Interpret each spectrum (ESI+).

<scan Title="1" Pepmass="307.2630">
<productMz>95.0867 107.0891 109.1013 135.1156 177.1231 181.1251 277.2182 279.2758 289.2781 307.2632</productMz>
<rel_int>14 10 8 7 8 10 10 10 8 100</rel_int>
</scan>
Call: Ion formula probably C20H35O2+. Elutes at 7.0 min.

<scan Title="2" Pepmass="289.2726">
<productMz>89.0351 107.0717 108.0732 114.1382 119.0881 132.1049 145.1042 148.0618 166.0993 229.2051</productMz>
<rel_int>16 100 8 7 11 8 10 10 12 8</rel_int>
<label>"" "C4H11O3+" "" "" "" "" "" "" "" ""</label>
</scan>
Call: Likely formula C17H36O3 ([M+H]+, ion C17H37O3+). A better scan would help confirm this. Estimated probability 0.89. Elutes at 7.0 min.
Possible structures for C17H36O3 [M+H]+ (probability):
  0.10 2-(2-tridecoxyethoxy)ethanol, CCCCCCCCCCCCCOCCOCCO
  0.90 none of these

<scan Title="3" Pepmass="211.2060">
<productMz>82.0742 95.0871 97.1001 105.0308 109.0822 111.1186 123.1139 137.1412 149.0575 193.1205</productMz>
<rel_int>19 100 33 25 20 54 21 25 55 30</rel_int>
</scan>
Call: Composition C14H27O+; not identified further. A better scan would help confirm this. Elutes at 7.0 min.

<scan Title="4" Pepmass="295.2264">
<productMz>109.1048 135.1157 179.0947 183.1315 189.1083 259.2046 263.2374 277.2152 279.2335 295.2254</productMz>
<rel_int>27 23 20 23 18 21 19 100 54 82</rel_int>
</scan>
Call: Composition C18H31O3+; not identified further. Elutes at 7.0 min.

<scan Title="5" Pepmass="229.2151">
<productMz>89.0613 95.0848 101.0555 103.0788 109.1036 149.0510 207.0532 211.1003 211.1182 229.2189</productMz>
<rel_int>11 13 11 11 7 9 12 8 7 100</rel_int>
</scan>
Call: Likely formula C14H28O2 ([M+H]+, ion C14H29O2+). Elutes at 7.0 min.

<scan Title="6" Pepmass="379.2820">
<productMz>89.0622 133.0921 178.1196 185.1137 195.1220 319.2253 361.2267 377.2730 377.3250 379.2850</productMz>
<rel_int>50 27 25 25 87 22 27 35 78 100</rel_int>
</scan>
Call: Composition C21H40NaO4+; not identified further. Another ion of the same compound would help confirm this. Much of the strong signal is not assigned to this ion. Elutes at 7.0 min.

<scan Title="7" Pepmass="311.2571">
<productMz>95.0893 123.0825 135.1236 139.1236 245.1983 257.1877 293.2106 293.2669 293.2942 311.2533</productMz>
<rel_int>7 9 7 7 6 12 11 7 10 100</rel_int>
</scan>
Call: No formula scored well. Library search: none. Elutes at 7.0 min.

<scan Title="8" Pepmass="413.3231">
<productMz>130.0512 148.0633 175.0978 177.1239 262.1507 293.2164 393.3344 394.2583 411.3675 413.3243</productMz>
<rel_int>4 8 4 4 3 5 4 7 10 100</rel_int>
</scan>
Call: Ion formula probably C24H45O5+. A better scan would help confirm this. Elutes at 7.1 min.

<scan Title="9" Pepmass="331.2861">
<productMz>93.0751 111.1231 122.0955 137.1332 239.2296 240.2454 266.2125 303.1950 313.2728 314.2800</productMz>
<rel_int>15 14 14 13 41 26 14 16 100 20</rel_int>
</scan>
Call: Ion formula probably C19H39O4+. Elutes at 7.1 min.

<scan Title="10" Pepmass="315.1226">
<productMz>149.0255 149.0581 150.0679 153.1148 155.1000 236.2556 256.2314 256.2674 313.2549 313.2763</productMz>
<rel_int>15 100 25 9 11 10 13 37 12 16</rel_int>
<label>"" "C9H9O2+" "" "" "" "" "" "" "" ""</label>
</scan>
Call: [M+H]+ of C18H18O5; best candidate, uncertain: Diethylene glycol dibenzoate, O=C(OCCOCCOC(=O)c1ccccc1)c1ccccc1. A better scan would help confirm this. Estimated probability 0.62. Elutes at 7.1 min.
Possible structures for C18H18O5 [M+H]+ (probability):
  0.62 Diethylene glycol dibenzoate, O=C(OCCOCCOC(=O)c1ccccc1)c1ccccc1
  0.38 none of these

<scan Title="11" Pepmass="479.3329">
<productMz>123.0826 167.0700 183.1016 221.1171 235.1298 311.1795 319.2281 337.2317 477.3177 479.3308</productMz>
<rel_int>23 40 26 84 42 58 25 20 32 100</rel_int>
<label>"" "C9H11O3+" "C10H15O3+" "" "C12H20NaO3+" "" "C18H32NaO3+" "C18H34NaO4+" "" "C26H48NaO6+ (precursor)"</label>
</scan>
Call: Likely formula C26H48O6 ([M+Na]+, ion C26H48NaO6+). A better scan would help confirm this. Estimated probability 0.76. Elutes at 7.1 min.

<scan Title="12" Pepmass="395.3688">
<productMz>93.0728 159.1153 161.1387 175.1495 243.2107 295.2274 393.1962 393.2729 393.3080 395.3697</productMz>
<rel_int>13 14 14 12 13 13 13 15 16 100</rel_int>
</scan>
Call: Ion formula probably C29H47+. A better scan would help confirm this. Elutes at 7.1 min.

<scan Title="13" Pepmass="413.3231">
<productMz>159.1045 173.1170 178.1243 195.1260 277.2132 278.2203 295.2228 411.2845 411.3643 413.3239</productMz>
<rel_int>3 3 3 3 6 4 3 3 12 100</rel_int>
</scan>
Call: Ion formula probably C24H45O5+. A better scan would help confirm this. Elutes at 7.2 min.

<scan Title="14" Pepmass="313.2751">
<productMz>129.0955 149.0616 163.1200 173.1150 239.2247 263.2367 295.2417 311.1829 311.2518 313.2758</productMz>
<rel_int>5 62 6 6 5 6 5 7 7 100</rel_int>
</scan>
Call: Composition C19H37O3+; not identified further. A better scan would help confirm this. Elutes at 7.2 min.

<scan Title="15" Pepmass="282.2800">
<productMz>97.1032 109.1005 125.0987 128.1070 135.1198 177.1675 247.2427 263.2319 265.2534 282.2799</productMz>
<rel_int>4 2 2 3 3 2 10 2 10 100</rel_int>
<label>"" "C8H13+" "" "C7H14NO+" "" "" "C18H31+ (loss of H2O + NH3)" "" "C18H33O+ (loss of NH3)" "C18H36NO+ (precursor)"</label>
</scan>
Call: A weak lead: FA 18:1 amide, C18H35NO, [M+H]+. Estimated probability 0.51. Elutes at 7.2 min.

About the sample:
Organism: Homo sapiens
MS platform: maXis
Study design: Skin swabs from human donor bodies decomposing outdoors at three facilities across seasons were profiled by untargeted LC-MS/MS. The study links metabolite changes during decomposition with microbial communities and aims to support postmortem interval prediction.
Treatment: decomposition of donor body outdoors
Clinical group: deceased
Extract: 80% methanol
Material: skin swab
Method: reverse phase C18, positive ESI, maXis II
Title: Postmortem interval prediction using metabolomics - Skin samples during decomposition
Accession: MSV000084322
